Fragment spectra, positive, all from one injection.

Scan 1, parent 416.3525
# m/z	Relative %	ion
416.3527	100	C27H46NO2+ (precursor)
161.1328	18	C12H17+
255.2109	10	C19H27+
398.3423	10	C27H44NO+ loss of H2O
273.2217	6	C19H29O+
147.1187	4
159.1163	4	C12H15+
227.1802	2
173.1295	2
162.1352	2
107.0846	2	C8H11+
131.0835	2
95.0839	2
123.1174	2	C9H15+
Interpretation: Likely Tomatidine, CC1CCC2(NC1)OC1CC3C4CCC5CC(O)CCC5(C)C4CCC3(C)C1C2C (C27H45NO2, [M+H]+). Class: Steroids and steroid derivatives. Confidence 0.78. RT 3.4 min.
Possible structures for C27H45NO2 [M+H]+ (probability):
  0.78 Tomatidine, CC1CCC2(NC1)OC1CC3C4CCC5CC(O)CCC5(C)C4CCC3(C)C1C2C
  0.22 none of these

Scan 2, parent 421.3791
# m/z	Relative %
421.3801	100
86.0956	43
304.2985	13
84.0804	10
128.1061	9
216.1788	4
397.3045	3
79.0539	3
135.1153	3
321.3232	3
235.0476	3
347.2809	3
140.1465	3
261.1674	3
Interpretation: Tentative formulas, best first: C26H49N2O2+ (55% of fragment height). The first would be C26H48N2O2 as [M+H]+. Assuming C26H49N2O2+: fragment formulas: 321.3232 C21H41N2+, 304.2985 C21H38N+, 135.1153 C10H15+, 128.1061 C7H14NO+, 86.0956 C5H12N+, 84.0804 C5H10N+, 79.0539 C6H7+. RT 3.3 min.

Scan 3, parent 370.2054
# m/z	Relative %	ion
370.2052	100	C19H32NO4S+ (precursor)
310.1802	29	C17H28NO2S+ loss of C2H4O2
324.1971	24	C18H30NO2S+ loss of CH2O2
86.0045	14	C3H4NS+
132.0108	12	C4H6NO2S+
355.2566	10
93.0695	8	C7H9+
79.0538	7	C6H7+
160.0444	6
325.2043	5	C18H31NO2S+•
95.0842	5	C7H11+
311.1875	5
368.1795	5
264.1792	4
Interpretation: Ion formula probably C19H32NO4S+. Confidence 0.77. RT 3.4 min.

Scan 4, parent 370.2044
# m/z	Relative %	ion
370.2037	100	C19H32NO4S+ (precursor)
132.0101	35	C4H6NO2S+
310.1833	31	C17H28NO2S+ loss of C2H4O2
324.2019	19
192.0328	15	C6H10NO4S+
86.0041	10
116.0705	10	C5H10NO2+
119.0856	9	C9H11+
355.2637	8
252.2286	7
311.1905	6	C17H29NO2S+•
264.1813	6
88.0394	6	C3H6NO2+
306.1884	5	C18H28NOS+ loss of CH2O2 + H2O
Interpretation: Ion formula probably C19H32NO4S+. Confidence 0.79. RT 3.5 min.

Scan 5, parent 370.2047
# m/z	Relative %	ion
370.2043	100	C19H32NO4S+ (precursor)
132.0105	39	C4H6NO2S+
324.1983	27	C18H30NO2S+ loss of CH2O2
310.1843	27	C17H28NO2S+ loss of C2H4O2
192.0339	18
131.0172	11
86.0060	9	C3H4NS+
95.0844	9	C7H11+
88.0412	9
312.1883	9
325.2035	8
116.0658	8
119.0850	7	C9H11+
208.2059	7	C14H26N+
Interpretation: Ion formula probably C19H32NO4S+. Confidence 0.80. RT 3.6 min.

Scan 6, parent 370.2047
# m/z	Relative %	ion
370.2058	100	C19H32NO4S+ (precursor)
310.1823	60	C17H28NO2S+ loss of C2H4O2
252.2300	57	C16H30NO+
324.1975	33	C18H30NO2S+ loss of CH2O2
234.2171	29
132.0099	28	C4H6NO2S+
264.1793	20
311.1824	20
253.2331	17
116.0676	16
95.0855	14	C7H11+
88.0173	11
109.0994	9
91.0546	8	C7H7+
Interpretation: Ion formula probably C19H32NO4S+. Confidence 0.74. RT 3.5 min.

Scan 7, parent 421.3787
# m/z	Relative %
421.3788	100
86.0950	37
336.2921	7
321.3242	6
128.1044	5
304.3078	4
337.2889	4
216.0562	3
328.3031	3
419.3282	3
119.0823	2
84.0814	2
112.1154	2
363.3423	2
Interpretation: Low-mass fragments fit 86.0950 C5H12N+, 84.0814 C5H10N+. Tentative formulas, best first: C26H49N2O2+ (42% of fragment height). RT 3.3 min.

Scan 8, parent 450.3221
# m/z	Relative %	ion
414.2992	100	C26H40NO3+ loss of 2 H2O
325.2510	26	C23H33O+
415.3037	25
133.0982	22
76.0379	15	C2H6NO2+
161.1319	14	C12H17+
215.1774	13	C16H23+
199.1503	13
119.0774	13
155.0873	13
332.2184	10	C20H30NO3+
339.2574	10
243.2041	10
135.1182	10
Interpretation: C26H44NO5+; most likely C26H43NO5 as [M+H]+. No structure assigned. Class: Steroids and steroid derivatives. Confidence 0.79. RT 3.7 min.
Possible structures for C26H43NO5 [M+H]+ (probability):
  0.26 glycodeoxycholic acid, CC(CCC(=O)NCC(=O)O)C1CCC2C3CCC4CC(O)CCC4(C)C3CC(O)C12C
  0.74 none of these

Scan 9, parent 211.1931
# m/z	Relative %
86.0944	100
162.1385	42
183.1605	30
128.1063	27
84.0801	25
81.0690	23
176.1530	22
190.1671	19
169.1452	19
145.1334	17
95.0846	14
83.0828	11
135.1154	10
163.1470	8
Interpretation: Precursor loses C2H4 to 183.1605, C3H6 to 169.1452. Low-mass fragments fit 84.0801 C5H10N+. RT 3.3 min.

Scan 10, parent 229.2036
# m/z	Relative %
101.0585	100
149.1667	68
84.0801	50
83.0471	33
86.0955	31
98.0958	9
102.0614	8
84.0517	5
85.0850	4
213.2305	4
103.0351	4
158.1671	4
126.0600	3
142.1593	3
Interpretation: Low-mass fragments fit 98.0958 C6H12N+. RT 3.5 min.

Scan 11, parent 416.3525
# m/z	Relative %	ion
416.3527	100	C27H46NO2+ (precursor)
161.1313	32	C12H17+
398.3401	16	C27H44NO+ loss of H2O
273.2172	14
162.1359	12
255.2108	9	C19H27+
119.0826	7
126.1316	6
109.1003	5	C8H13+
133.0987	4
199.1495	4
124.1112	4	C8H14N+
145.1014	3	C11H13+
185.1285	3
Interpretation: [M+H]+ of C27H45NO2; best candidate, uncertain: Tomatidine, CC1CCC2(NC1)OC1CC3C4CCC5CC(O)CCC5(C)C4CCC3(C)C1C2C. Confidence 0.56. RT 3.4 min.
Possible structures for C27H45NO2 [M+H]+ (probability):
  0.56 Tomatidine, CC1CCC2(NC1)OC1CC3C4CCC5CC(O)CCC5(C)C4CCC3(C)C1C2C
  0.03 C=C(CN)CCC1OC2CC3C4CCC5CC(O)CCC5(C)C4CCC3(C)C2C1C
  0.41 none of these

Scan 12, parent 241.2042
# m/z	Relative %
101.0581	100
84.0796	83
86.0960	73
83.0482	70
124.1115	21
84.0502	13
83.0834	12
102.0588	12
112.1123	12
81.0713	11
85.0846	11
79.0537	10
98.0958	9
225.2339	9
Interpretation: Low-mass fragments fit 112.1123 C7H14N+. RT 3.4 min.

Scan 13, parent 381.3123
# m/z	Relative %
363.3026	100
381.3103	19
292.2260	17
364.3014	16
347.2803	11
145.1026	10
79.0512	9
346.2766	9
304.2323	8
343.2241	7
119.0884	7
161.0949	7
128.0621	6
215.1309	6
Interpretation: Ion formula probably C22H41N2O3+. A better scan would help confirm this. RT 3.5 min.

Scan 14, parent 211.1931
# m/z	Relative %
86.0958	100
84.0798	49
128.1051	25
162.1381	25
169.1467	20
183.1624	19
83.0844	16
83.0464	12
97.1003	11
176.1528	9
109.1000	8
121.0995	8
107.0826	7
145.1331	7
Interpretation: Precursor loses C3H6 to 169.1467. Tentative formulas, best first: C11H23N4+ (58% of fragment height). RT 3.3 min.

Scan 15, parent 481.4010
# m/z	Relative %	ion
321.3260	100	C21H41N2+
304.2974	81	C21H38N+
481.4002	44	C28H53N2O4+ (precursor)
86.0957	41	C5H12N+
322.3278	36
277.2506	23	C19H33O+
305.3091	17
387.7635	15
84.0452	15
84.0811	11	C5H10N+
223.1298	11
118.0857	11	C5H12NO2+
408.6833	11
411.2487	10
Interpretation: The ion is C28H53N2O4+. A better scan would help confirm this. Confidence 0.94. RT 3.4 min.

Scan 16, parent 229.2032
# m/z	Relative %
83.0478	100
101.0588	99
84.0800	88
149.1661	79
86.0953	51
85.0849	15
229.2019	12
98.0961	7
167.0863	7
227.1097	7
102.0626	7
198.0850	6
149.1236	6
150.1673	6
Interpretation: Low-mass fragments fit 98.0961 C6H12N+, 86.0953 C5H12N+, 84.0800 C5H10N+. RT 3.5 min.

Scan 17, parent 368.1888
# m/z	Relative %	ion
368.1891	100	C19H30NO4S+ (precursor)
308.1671	44	C17H26NO2S+ loss of C2H4O2
322.1811	19	C18H28NO2S+ loss of CH2O2
323.1835	7
132.0120	7
352.2850	7
309.1656	5
192.0315	5	C6H10NO4S+
116.0699	4	C5H10NO2+
86.0045	4	C3H4NS+
310.1523	4
350.1764	4	C19H28NO3S+ loss of H2O
218.0493	4
91.0539	4	C7H7+
Interpretation: C19H30NO4S+; most likely C19H29NO4S as [M+H]+. No structure assigned. Confidence 0.75. RT 3.3 min.

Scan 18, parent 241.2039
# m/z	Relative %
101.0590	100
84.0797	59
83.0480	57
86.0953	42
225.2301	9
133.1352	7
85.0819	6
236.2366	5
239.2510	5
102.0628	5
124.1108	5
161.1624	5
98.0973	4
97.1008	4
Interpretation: Tentative formulas, best first: C12H25N4O+ (57% of fragment height). RT 3.4 min.

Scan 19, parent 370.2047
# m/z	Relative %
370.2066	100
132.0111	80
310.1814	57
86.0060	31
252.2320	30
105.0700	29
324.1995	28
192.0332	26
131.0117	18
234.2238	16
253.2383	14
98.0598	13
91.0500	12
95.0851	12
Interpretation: Precursor loses CH2O2 to 324.1995, C2H4O2 to 310.1814. Tentative formulas, best first: C19H32NO4S+ (71% of fragment height). The first would be C19H31NO4S as [M+H]+. Assuming C19H32NO4S+: fragments: 324.1995 C18H30NO2S+, 310.1814 C17H28NO2S+, 252.2320 C16H30NO+, 132.0111 C4H6NO2S+, 105.0700 C8H9+, 98.0598 C5H8NO+, 95.0851 C7H11+, 86.0060 C3H4NS+. RT 3.5 min.

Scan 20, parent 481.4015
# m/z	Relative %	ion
321.3268	100	C21H41N2+
304.3011	77
481.3998	71	C28H53N2O4+ (precursor)
305.3037	24
84.0795	19	C5H10N+
322.3272	15
86.0956	14	C5H12N+
163.1098	6
306.3055	5
226.1166	5
112.0794	4
120.0791	4
428.0576	4
175.0889	4
Interpretation: The ion is C28H53N2O4+. A better scan would help confirm this. Confidence 0.94. RT 3.4 min.

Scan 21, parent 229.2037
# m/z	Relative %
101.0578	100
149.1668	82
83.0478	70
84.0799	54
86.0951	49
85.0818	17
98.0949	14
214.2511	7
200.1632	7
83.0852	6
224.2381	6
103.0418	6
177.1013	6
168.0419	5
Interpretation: Unknown. RT 3.4 min.

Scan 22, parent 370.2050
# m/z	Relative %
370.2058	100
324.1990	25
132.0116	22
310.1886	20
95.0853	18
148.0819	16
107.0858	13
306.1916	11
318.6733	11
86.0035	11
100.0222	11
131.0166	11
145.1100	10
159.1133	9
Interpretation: Ion formula probably C19H32NO4S+. A better scan would help confirm this. RT 3.5 min.

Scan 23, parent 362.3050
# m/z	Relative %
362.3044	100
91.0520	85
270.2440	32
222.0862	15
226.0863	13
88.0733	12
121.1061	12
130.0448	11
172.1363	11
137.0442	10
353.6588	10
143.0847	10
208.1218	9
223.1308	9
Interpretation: Ion formula probably C23H40NO2+. Much of the strong signal is not assigned to this ion. RT 3.6 min.

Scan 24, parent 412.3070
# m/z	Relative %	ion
394.2950	100	C23H40NO4+ loss of H2O
395.2960	27
118.0484	21	C4H8NO3+
410.2994	14
412.3034	14	C23H42NO5+ (precursor)
294.2435	9	C18H32NO2+
399.3316	4
381.3100	4
396.3048	3
Interpretation: Ion formula probably C23H42NO5+. A better scan would help confirm this. Confidence 0.82. RT 3.6 min.

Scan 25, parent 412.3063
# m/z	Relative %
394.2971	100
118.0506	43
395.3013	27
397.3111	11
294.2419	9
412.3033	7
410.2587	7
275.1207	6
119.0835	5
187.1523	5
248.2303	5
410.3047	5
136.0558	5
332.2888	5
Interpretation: Ion formula probably C23H42NO5+. A better scan would help confirm this. RT 3.6 min.

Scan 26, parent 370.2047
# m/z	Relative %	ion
370.2047	100	C19H32NO4S+ (precursor)
310.1833	19	C17H28NO2S+ loss of C2H4O2
324.1997	14	C18H30NO2S+ loss of CH2O2
132.0108	8	C4H6NO2S+
311.1854	4
189.1623	4	C14H21+
355.2622	3
192.0322	3	C6H10NO4S+
264.1783	2	C16H26NS+
116.0700	2	C5H10NO2+
325.1994	2
252.2334	2
95.0850	2	C7H11+
312.1836	1
Interpretation: C19H32NO4S+; most likely C19H31NO4S as [M+H]+. No structure assigned. Confidence 0.83. RT 3.5 min.

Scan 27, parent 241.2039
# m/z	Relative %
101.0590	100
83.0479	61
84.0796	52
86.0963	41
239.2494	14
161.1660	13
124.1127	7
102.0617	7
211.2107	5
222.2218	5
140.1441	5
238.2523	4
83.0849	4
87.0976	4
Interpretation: Low-mass fragments fit 124.1127 C8H14N+, 86.0963 C5H12N+. RT 3.4 min.

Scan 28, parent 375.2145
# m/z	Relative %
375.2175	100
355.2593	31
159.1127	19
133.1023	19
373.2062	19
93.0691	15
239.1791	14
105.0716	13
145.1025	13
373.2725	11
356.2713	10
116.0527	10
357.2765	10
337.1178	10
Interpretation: Low-mass fragments fit 93.0691 C7H9+. RT 3.5 min.

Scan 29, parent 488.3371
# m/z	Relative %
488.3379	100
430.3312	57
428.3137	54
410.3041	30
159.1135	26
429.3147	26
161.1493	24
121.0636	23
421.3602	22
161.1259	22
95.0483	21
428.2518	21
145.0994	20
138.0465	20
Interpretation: Ion formula probably C29H46NO5+. RT 3.3 min.

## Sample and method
Organism: Homo sapiens
MS platform: maXis
Clinical group: healthy
Method: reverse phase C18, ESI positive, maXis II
Material: feces
Extract: methanol-water (1:1)
Dataset: twin study
Repository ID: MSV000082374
